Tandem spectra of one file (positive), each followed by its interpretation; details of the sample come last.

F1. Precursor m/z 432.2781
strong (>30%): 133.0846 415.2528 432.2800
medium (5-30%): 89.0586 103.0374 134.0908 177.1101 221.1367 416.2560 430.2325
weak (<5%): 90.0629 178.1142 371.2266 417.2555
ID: [M+NH4]+ of C18H38O10; best candidate, uncertain: Nonaethylene glycol, OCCOCCOCCOCCOCCOCCOCCOCCOCCO. This ion alone may not settle the call. Estimated probability 0.50. RT = 158 s.
Peak formulas, by exact mass: 432.2800 precursor; 415.2528 C18H39O10+ (NH3 lost); 371.2266 C16H35O9+ (C2H7NO lost); 221.1367 C10H21O5+; 89.0586 C4H9O2+

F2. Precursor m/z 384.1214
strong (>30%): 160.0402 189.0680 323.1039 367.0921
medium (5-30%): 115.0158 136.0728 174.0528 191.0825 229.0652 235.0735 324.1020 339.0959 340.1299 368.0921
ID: Ion formula probably C16H22N3O6S+. Estimated probability 0.71. RT = 36 s.
Peak formulas, by exact mass: 368.0921 C15H18N3O6S+ (CH4 lost); 340.1299 C15H22N3O4S+ (CO2 lost); 323.1039 C15H19N2O4S+ (CH3NO2 lost); 235.0735 C8H15N2O4S+; 229.0652 C12H11N3S+•; 189.0680 C7H13N2O2S+

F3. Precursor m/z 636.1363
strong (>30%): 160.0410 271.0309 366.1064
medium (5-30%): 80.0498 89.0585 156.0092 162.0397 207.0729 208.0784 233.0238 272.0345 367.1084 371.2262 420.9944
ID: Fragments with one fitting formula: 89.0585 C4H9O2+, 80.0498 C5H6N+. RT = 148 s

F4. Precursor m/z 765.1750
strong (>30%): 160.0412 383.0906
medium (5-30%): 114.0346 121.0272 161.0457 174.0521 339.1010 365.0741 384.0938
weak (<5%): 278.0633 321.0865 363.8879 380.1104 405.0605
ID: Ion C32H37N4O14S2+, likely [2M+H]+ of C16H18N2O7S; structure open. This ion alone may not settle the call. Estimated probability 0.77. RT = 161 s

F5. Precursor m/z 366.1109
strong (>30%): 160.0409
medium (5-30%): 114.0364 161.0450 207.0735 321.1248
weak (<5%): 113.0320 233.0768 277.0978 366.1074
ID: The ion is C16H20N3O5S+. This scan alone may not settle the call. RT = 128 s

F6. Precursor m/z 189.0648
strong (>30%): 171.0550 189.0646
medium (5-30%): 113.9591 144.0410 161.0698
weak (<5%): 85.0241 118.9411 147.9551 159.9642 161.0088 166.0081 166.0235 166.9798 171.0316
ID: Ion formula probably C10H9N2O2+. The call may need more than this one scan. Estimated probability 0.75. RT = 122 s.
Peak formulas, by exact mass: 189.0646 precursor; 171.0550 C10H7N2O+ (H2O lost); 161.0698 C9H9N2O+ (CO lost)
Candidates for C10H8N2O2 [M+H]+, with the chance of each: 6-(6-oxo-1H-pyridin-2-yl)-1H-pyridin-2-one, O=c1cccc(-c2cccc(=O)[nH]2)[nH]1 (0.25); 5-(6-oxo-1H-pyridin-3-yl)-1H-pyridin-2-one, O=c1ccc(-c2ccc(=O)[nH]c2)c[nH]1 (0.06); O=c1[nH]cc2c3c(c[nH]c(=O)c13)CC2 (0.03); something else (0.66)

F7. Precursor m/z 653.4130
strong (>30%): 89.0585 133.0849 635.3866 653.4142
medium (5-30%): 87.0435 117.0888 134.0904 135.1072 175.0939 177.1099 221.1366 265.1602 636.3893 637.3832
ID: Fragments with one fitting formula: 89.0585 C4H9O2+, 87.0435 C4H7O2+. Commonly read as 89.0585 (polyethylene glycol unit), though other structures fit. RT = 180 s

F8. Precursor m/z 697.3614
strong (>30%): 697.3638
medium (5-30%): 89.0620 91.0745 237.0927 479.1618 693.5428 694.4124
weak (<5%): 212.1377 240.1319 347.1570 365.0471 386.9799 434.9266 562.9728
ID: Ion formula probably C30H58NaO16+. This ion alone may not settle the call. RT = 179 s

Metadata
Sample origin: Homo sapiens
MS platform: maXis
Study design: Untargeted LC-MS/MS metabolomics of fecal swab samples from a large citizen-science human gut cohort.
Clinical group: unhealthy (not otherwise specified)
Extract: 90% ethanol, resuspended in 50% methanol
Material: feces
Data set: AmericanGut3K dataset
Keywords: Fecal
